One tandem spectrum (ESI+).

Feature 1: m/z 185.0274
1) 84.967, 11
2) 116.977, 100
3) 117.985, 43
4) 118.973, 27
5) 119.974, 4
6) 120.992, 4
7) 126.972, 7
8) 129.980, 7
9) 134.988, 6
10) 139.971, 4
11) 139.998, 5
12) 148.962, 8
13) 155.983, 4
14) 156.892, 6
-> Likely inorganic or metal-containing ion. (p = 0.80). tR 6.3 min.

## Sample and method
Sample origin: Mus musculus
Acquired on: impact
Sample: time: 8 weeks post-infection; treatment: uninfected control; material: ear tissue, lesion site or matched center; extract: aqueous (50% methanol)
Dataset: Leishmania major ear infection Apr 2017
MassIVE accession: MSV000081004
